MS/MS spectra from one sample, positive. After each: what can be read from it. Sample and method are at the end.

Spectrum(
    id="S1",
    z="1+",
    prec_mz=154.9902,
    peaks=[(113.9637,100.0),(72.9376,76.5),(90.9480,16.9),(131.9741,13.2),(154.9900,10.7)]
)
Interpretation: Likely inorganic or metal-containing ion. (p = 0.80). Retention 2678 s.

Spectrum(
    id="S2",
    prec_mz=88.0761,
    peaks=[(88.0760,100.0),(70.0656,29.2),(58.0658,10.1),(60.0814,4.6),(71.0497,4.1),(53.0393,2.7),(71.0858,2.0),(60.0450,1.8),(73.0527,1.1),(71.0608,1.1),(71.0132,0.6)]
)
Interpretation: C4H10NO+; most likely C4H9NO as [M+H]+. No structure assigned. (p = 0.82). Retention 2666 s.
Chance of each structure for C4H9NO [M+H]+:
2-methylazetidin-2-ol, CC1(O)CCN1 7%
3-aminobut-3-en-2-ol, C=C(N)C(C)O 5%
1-imino-2-methylpropan-2-ol, CC(C)(O)C=N 3%
other 85%
Peak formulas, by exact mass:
53.0393 = C4H5+ loss of H2O + NH3
58.0658 = C3H8N+ loss of CH2O
60.0450 = C2H6NO+ loss of C2H4
60.0814 = C3H10N+ loss of CO
70.0656 = C4H8N+ loss of H2O
71.0497 = C4H7O+ loss of NH3
88.0760 = C4H10NO+ (precursor)

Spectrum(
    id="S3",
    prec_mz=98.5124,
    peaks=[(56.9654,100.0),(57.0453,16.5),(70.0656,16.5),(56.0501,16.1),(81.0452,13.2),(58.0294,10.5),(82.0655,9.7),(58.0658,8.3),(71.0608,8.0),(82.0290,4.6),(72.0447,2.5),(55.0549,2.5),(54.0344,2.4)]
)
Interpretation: No confident formula. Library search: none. Retention 2677 s.

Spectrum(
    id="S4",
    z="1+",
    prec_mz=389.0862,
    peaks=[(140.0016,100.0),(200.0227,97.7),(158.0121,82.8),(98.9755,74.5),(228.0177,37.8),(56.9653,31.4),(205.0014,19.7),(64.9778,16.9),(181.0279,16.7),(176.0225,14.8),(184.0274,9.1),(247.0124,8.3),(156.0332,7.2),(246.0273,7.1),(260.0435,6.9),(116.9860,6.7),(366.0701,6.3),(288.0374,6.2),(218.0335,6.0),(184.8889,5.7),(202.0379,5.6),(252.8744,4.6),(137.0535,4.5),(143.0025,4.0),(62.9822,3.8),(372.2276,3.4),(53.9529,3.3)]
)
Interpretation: Reads as calcium adduct ion (CaC13H21N2O9+). (p = 0.54). Retention 2670 s.

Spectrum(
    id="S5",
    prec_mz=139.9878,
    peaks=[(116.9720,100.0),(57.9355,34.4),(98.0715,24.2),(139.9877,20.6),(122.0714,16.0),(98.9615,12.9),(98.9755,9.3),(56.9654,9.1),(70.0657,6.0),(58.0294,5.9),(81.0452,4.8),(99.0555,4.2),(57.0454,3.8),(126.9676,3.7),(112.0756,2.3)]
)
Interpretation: No confident formula. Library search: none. Retention 2676 s.

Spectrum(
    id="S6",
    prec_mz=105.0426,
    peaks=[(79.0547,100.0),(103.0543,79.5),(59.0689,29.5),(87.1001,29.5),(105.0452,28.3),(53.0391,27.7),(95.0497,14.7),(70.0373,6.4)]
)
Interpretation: No confident formula. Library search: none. Retention 2666 s.

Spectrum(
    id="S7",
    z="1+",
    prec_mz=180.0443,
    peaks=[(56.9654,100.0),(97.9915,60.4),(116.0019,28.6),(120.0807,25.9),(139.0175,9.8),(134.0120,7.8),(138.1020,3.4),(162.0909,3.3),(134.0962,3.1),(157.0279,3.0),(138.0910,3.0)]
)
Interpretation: Reads as calcium adduct ion (CaC6H10N3O+). (p = 0.77). Retention 2674 s.

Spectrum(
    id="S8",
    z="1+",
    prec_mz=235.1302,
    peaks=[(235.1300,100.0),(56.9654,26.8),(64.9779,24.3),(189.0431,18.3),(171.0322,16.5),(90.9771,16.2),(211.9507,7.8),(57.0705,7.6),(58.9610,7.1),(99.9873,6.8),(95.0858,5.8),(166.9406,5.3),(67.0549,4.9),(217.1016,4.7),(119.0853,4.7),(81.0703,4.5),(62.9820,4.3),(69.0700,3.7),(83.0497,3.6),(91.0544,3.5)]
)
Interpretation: Low-mass fragments fit 95.0858 C7H11+, 81.0703 C6H9+, 69.0700 C5H9+. No confident formula. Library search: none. Retention 2667 s.

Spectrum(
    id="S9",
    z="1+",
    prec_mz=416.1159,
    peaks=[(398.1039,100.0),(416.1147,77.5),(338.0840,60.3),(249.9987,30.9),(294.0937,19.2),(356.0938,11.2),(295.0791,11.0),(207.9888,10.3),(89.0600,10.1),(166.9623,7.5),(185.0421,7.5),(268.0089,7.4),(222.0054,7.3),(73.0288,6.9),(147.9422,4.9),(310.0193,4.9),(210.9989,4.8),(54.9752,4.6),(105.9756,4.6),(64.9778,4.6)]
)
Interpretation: C15H23NNaO11+; most likely C15H23NO11 as [M+Na]+. No structure assigned. Retention 2673 s.

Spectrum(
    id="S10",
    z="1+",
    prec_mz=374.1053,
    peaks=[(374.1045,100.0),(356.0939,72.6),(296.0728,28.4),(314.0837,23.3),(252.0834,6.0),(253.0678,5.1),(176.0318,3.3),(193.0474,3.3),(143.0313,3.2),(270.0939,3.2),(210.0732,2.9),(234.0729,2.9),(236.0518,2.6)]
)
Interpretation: C13H21NNaO10+; most likely C13H21NO10 as [M+Na]+. No structure assigned. Retention 2670 s.

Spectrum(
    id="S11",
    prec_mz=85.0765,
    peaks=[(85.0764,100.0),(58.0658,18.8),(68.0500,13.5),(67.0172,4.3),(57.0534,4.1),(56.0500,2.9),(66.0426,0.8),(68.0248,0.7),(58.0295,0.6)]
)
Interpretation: C4H9N2+; most likely C4H8N2 as [M+H]+. No structure assigned. (p = 0.83). Retention 2668 s.
Peak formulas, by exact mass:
56.0500 = C3H6N+ loss of CH3N
58.0658 = C3H8N+ loss of HCN
68.0500 = C4H6N+ loss of NH3
85.0764 = C4H9N2+ (precursor)

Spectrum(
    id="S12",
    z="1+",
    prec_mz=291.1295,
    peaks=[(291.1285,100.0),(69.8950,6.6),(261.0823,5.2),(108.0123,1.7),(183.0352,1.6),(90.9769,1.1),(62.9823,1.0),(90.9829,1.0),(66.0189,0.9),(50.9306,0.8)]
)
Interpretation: Tentative composition C20H20P+. Retention 2674 s.

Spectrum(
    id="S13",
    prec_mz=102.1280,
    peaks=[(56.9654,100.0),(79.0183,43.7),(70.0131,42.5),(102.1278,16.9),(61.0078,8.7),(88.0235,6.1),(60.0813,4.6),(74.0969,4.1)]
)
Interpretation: Tentative composition C6H16N+. This spectrum alone may not be enough to confirm it. Much of the strong signal is not assigned to this ion. Retention 2673 s.

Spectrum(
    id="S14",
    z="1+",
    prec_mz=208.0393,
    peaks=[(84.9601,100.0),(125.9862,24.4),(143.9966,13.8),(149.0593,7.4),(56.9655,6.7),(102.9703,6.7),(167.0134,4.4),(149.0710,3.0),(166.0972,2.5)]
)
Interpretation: Likely inorganic or metal-containing ion. (p = 0.80). Retention 2675 s.

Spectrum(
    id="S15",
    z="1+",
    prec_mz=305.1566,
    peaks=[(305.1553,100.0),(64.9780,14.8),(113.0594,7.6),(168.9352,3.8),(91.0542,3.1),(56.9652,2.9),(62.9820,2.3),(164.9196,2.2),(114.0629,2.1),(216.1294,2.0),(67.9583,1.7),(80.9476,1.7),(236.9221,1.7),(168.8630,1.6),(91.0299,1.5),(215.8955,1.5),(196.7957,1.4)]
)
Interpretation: Low-mass fragments fit 113.0594 C6H9O2+, 91.0542 C7H7+. Commonly read as 91.0542 (benzyl or tropylium), though other structures fit. No confident formula. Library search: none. Retention 2669 s.

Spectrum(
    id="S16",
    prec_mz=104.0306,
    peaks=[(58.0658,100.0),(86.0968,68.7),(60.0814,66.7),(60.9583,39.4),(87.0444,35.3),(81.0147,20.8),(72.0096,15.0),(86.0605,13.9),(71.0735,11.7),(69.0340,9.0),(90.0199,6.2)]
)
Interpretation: No confident formula. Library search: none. Retention 2677 s.

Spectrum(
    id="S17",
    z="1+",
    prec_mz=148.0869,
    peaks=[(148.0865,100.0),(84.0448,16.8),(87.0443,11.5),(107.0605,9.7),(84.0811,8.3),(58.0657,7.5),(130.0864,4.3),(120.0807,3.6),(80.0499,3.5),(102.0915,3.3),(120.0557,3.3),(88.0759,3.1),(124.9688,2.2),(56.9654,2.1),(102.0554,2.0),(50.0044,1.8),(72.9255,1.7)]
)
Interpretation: Tentative composition C8H10N3+. Retention 2668 s.

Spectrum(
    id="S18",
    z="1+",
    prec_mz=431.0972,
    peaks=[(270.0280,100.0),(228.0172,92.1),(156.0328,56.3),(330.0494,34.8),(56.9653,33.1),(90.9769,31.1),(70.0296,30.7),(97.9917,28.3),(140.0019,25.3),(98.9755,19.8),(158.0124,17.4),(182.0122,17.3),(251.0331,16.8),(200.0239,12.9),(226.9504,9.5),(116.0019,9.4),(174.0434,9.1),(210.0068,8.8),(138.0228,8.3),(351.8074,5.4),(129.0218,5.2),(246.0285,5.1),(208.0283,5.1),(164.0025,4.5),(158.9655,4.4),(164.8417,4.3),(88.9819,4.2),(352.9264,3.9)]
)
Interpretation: Reads as calcium adduct ion (CaC15H23N2O10+). (p = 0.52). Retention 2680 s.

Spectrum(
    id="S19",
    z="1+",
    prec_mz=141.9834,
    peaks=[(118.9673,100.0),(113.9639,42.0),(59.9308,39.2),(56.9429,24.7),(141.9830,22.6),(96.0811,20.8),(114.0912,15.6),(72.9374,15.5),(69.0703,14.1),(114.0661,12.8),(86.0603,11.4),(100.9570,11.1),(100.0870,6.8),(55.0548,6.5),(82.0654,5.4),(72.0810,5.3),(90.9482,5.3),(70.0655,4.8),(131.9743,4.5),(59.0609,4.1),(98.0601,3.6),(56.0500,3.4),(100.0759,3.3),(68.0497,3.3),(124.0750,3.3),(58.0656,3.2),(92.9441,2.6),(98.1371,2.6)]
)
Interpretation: No confident formula. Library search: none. Retention 2666 s.

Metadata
Mass spectrometer: Q Exactive Plus
Study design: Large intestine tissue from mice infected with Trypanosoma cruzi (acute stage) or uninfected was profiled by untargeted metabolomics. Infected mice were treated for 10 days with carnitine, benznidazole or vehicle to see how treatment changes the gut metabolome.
Run type: blank
Method: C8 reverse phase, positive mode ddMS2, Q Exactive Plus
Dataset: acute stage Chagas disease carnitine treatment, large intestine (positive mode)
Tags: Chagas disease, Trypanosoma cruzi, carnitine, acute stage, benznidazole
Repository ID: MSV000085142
